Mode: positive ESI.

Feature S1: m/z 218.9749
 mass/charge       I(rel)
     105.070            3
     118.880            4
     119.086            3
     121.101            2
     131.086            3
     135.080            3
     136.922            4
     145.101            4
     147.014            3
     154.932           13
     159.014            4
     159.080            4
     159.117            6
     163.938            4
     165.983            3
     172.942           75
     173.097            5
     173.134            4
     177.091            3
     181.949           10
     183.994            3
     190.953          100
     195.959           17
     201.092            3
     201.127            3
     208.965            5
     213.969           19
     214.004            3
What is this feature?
Reads as inorganic or metal-containing ion. It comes off at 0.8 min.

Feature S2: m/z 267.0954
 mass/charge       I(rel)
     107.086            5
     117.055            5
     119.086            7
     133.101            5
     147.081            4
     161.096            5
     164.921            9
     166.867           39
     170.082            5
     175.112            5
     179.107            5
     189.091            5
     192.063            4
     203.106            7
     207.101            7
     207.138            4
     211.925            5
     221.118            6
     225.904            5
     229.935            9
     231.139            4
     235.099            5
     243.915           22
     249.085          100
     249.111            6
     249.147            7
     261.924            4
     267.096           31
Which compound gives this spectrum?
Best ion formula, uncertain: C10H16N2NaO5+. It comes off at 0.8 min.
Peak assignments: 107.086: C8H11+; 117.055: C5H9O3+; 119.086: C9H11+; 133.101: C10H13+; 170.082: C8H12NO3+ loss of C2H4NNaO2; 192.063: C8H11NNaO3+ loss of C2H5NO2; 249.085: C10H14N2NaO4+ loss of H2O; 267.096: C10H16N2NaO5+ precursor

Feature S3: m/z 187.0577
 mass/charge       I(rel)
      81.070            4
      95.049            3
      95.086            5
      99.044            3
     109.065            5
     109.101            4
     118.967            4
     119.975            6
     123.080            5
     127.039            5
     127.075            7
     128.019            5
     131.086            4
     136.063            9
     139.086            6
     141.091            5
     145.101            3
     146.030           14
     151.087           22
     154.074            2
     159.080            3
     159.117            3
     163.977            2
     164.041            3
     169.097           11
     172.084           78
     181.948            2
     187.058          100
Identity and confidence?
Best ion formula, uncertain: C6H12NaO5+. It comes off at 0.8 min.

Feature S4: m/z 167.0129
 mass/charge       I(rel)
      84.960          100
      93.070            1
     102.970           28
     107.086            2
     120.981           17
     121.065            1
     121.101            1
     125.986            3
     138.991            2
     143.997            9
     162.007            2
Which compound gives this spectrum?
Reads as inorganic or metal-containing ion. It comes off at 0.8 min.

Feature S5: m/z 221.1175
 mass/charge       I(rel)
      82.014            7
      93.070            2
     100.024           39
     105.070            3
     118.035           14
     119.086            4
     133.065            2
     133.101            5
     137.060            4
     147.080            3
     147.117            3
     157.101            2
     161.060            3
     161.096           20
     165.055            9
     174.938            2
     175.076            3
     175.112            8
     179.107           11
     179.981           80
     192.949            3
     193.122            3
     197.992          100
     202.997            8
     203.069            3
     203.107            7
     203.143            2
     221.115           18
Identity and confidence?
Best ion formula, uncertain: C13H17O3+. Some main peaks are unassigned, so the spectrum may be mixed. It comes off at 0.8 min.

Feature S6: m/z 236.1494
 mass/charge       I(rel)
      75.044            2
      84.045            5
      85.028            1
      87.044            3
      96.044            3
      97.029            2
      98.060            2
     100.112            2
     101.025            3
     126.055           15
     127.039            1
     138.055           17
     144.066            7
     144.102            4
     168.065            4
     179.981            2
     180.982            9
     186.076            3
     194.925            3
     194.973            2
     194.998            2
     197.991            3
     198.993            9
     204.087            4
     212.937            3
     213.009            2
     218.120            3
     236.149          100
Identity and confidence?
Best ion formula, uncertain: C10H22NO5+. This ion alone may not settle the call. It comes off at 0.8 min.

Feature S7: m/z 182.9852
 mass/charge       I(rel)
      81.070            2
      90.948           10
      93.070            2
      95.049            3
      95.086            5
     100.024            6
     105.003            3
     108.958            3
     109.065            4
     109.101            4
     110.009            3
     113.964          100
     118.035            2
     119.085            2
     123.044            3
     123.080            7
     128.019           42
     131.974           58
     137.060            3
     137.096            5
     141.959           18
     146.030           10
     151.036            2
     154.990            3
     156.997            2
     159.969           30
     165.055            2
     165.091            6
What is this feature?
Likely iron adduct ion: FeC5H7N2O2+. This scan alone may not settle the call. It comes off at 0.9 min.

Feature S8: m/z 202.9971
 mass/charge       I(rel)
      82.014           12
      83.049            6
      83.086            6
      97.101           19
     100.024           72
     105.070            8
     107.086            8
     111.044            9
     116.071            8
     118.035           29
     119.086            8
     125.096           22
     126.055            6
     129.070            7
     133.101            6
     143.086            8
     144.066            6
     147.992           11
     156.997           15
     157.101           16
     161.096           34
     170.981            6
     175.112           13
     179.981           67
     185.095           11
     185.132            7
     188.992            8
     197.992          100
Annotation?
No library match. Formula: undetermined. It comes off at 0.9 min.

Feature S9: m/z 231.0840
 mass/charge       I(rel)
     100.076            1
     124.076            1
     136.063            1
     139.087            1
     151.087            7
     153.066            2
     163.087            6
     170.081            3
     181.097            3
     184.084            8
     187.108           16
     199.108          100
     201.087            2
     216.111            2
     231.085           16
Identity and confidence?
Best ion formula, uncertain: C8H16NaO6+. This scan alone may not settle the call. It comes off at 0.9 min.

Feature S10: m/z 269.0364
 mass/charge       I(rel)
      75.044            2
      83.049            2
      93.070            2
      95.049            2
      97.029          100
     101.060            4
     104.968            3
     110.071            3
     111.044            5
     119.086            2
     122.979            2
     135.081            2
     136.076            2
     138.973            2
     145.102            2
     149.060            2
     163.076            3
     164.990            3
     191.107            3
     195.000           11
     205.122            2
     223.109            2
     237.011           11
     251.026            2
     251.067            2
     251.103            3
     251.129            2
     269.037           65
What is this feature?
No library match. Formula candidates: C16H10ClO2+ (61% of fragment height); C15H10O3P+ (61% of fragment height). Neutral losses: CH4O to 237.011. It comes off at 0.9 min.

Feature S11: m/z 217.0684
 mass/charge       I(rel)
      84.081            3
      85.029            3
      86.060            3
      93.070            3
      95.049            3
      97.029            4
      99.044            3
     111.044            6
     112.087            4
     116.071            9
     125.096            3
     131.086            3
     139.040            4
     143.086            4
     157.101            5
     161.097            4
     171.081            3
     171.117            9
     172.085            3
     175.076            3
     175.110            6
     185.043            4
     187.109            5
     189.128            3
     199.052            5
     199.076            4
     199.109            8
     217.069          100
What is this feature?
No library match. Formula: undetermined. Neutral losses: CH4O to 185.043. Fragments with one fitting formula: 157.101 C12H13+, 131.086 C10H11+, 93.070 C7H9+, 86.060 C4H8NO+. It comes off at 0.9 min.

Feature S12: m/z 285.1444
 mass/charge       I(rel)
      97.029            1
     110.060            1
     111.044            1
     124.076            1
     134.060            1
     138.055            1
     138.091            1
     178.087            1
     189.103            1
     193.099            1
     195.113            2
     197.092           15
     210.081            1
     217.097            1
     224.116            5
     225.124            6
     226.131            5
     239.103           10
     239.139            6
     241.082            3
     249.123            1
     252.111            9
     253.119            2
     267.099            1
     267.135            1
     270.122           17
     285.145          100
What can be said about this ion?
Likely Palythene, CC=CNC1=C(OC)C(=NCC(=O)O)CC(O)(CO)C1 (C13H20N2O5, [M+H]+). Class: Carboxylic acids and derivatives. It comes off at 0.9 min.
Peak assignments: 97.029: C5H5O2+; 124.076: C7H10NO+; 138.055: C7H8NO2+; 138.091: C8H12NO+; 195.113: C10H15N2O2+ loss of C3H6O3; 197.092: C9H13N2O3+ loss of C4H8O2; 224.116: C11H16N2O3+•; 225.124: C11H17N2O3+ (piece *N=C1CC(O)(CO)CC(NC=CC)=C1OC); 226.131: C11H18N2O3+•; 239.103: C11H15N2O4+ loss of C2H6O; 239.139: C12H19N2O3+ loss of CH2O2; 241.082: C10H13N2O5+ loss of C3H8; 249.123: C13H17N2O3+ loss of 2 H2O; 252.111: C12H16N2O4+•; 253.119: C12H17N2O4+ loss of CH4O; 267.135: C13H19N2O4+ loss of H2O; 270.122: C12H18N2O5+•; 285.145: C13H21N2O5+ precursor
Ranked candidates for C13H20N2O5 [M+H]+: Palythene, CC=CNC1=C(OC)C(=NCC(=O)O)CC(O)(CO)C1: 76%; something else: 24%

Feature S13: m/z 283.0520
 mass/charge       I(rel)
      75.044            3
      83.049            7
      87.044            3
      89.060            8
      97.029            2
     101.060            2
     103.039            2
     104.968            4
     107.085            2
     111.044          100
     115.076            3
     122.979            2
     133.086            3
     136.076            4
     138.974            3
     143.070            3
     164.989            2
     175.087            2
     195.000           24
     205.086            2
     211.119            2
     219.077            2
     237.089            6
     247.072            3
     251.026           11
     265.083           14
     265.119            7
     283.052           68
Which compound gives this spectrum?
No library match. Formula candidates: C17H12ClO2+ (55% of fragment height). Under C17H12ClO2+: fragment formulas: 251.026 C16H8ClO+, 111.044 C6H7O2+, 83.049 C5H7O+. Neutral losses: CH4O to 251.026. It comes off at 0.9 min.

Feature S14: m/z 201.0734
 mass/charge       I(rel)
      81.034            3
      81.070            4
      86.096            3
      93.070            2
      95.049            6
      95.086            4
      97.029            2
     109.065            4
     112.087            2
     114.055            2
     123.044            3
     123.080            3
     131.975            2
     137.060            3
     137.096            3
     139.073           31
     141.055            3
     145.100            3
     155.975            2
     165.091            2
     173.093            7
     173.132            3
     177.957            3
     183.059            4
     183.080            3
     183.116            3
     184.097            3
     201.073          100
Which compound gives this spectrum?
Likely formula C7H14O5 ([M+Na]+, ion C7H14NaO5+). It comes off at 1.0 min.
Peak assignments: 81.034: C5H5O+; 81.070: C6H9+; 93.070: C7H9+; 95.049: C6H7O+; 97.029: C5H5O2+; 109.065: C7H9O+ loss of H5NaO4; 123.044: C7H7O2+ loss of H7NaO3; 139.073: C6H12NaO2+ loss of CH2O3; 141.055: C7H9O3+ loss of H5NaO2; 201.073: C7H14NaO5+ precursor

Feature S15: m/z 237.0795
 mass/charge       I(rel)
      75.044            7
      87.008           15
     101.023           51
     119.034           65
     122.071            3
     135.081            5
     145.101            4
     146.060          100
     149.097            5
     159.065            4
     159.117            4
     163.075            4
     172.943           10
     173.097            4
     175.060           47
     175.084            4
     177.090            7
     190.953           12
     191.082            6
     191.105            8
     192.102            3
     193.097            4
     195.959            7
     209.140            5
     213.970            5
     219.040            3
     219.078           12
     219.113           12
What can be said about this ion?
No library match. Formula: undetermined. Fragments with one fitting formula: 119.034 C4H7O4+, 101.023 C4H5O3+, 87.008 C3H3O3+, 75.044 C3H7O2+. It comes off at 1.0 min.

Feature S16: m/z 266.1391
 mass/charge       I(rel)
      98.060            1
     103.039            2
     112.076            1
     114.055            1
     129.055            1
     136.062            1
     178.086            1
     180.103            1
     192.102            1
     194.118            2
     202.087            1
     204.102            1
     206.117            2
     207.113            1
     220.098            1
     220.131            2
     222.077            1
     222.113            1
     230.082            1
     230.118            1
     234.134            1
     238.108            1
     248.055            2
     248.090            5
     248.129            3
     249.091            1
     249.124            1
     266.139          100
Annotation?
Best ion formula, uncertain: C14H20NO4+. It comes off at 1.0 min.
Peak assignments: 98.060: C5H8NO+; 103.039: C4H7O3+; 112.076: C6H10NO+; 114.055: C5H8NO2+; 129.055: C6H9O3+; 178.086: C10H12NO2+ loss of C4H8O2; 180.103: C10H14NO2+ loss of C4H6O2; 192.102: C11H14NO2+ loss of C3H6O2; 194.118: C11H16NO2+ loss of C3H4O2; 202.087: C12H12NO2+ loss of C2H8O2; 204.102: C12H14NO2+ loss of C2H6O2; 222.077: C11H12NO4+ loss of C3H8; 222.113: C12H16NO3+ loss of C2H4O; 230.118: C14H16NO2+ loss of 2 H2O; 238.108: C12H16NO4+ loss of C2H4; 248.129: C14H18NO3+ loss of H2O; 266.139: C14H20NO4+ precursor

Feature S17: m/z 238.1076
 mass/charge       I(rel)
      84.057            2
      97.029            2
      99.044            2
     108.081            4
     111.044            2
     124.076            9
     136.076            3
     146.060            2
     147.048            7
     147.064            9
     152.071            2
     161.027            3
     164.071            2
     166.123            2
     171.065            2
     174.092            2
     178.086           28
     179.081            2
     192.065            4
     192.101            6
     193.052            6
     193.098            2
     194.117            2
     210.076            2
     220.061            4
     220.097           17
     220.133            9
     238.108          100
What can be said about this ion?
Likely formula C12H15NO4 ([M+H]+, ion C12H16NO4+). It comes off at 1.1 min.
Peak assignments: 97.029: C5H5O2+; 99.044: C5H7O2+; 108.081: C7H10N+; 111.044: C6H7O2+; 124.076: C7H10NO+; 136.076: C8H10NO+; 146.060: C9H8NO+ loss of C3H8O3; 152.071: C8H10NO2+ loss of C4H6O2; 164.071: C9H10NO2+ loss of C3H6O2; 166.123: C10H16NO+ loss of C2O3; 171.065: C8H11O4+ loss of C4H5N; 174.092: C11H12NO+ loss of CH2O2 + H2O; 178.086: C10H12NO2+ loss of C2H4O2; 192.065: C10H10NO3+ loss of C2H6O; 194.117: C11H16NO2+ loss of CO2; 210.076: C10H12NO4+ loss of C2H4; 220.097: C12H14NO3+ loss of H2O; 238.108: C12H16NO4+ precursor

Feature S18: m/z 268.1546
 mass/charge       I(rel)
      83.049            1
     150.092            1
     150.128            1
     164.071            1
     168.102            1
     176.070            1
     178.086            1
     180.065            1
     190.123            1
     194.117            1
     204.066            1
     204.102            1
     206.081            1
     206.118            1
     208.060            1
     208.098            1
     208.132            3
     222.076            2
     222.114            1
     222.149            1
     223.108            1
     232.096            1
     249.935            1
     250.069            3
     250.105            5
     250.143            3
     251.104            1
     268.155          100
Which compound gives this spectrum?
Composition C14H22NO4+; not identified further. This ion alone may not settle the call. It comes off at 1.2 min.
Peak assignments: 83.049: C5H7O+; 150.092: C9H12NO+; 150.128: C10H16N+; 164.071: C9H10NO2+; 168.102: C9H14NO2+; 178.086: C10H12NO2+ loss of C4H10O2; 180.065: C9H10NO3+ loss of C5H12O; 190.123: C12H16NO+ loss of C2H6O3; 194.117: C11H16NO2+ loss of C3H6O2; 204.102: C12H14NO2+ loss of C2H8O2; 206.081: C11H12NO3+ loss of C3H10O; 206.118: C12H16NO2+ loss of C2H6O2; 208.098: C11H14NO3+ loss of C3H8O; 208.132: C12H18NO2+ loss of C2H4O2; 222.114: C12H16NO3+ loss of C2H6O; 222.149: C13H20NO2+ loss of CH2O2; 268.155: C14H22NO4+ precursor

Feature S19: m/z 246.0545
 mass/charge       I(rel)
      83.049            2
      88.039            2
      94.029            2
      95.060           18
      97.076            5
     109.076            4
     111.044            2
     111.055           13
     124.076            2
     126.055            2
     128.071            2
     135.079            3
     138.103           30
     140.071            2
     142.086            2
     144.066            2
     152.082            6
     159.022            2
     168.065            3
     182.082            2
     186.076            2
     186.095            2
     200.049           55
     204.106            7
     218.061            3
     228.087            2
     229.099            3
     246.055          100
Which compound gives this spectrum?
Best ion formula, uncertain: C8H12N3O4S+. This scan alone may not settle the call. It comes off at 1.2 min.
Peak assignments: 88.039: C3H6NO2+; 95.060: C5H7N2+; 97.076: C5H9N2+; 109.076: C6H9N2+; 111.055: C5H7N2O+; 126.055: C6H8NO2+; 138.103: C7H12N3+; 152.082: C7H10N3O+ loss of CH2O3S; 168.065: C8H10NO3+ loss of H2N2OS; 200.049: C7H10N3O2S+ loss of CH2O2; 246.055: C8H12N3O4S+ precursor

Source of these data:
Source given for the study: environmental samples
MS platform: Q Exactive
Material: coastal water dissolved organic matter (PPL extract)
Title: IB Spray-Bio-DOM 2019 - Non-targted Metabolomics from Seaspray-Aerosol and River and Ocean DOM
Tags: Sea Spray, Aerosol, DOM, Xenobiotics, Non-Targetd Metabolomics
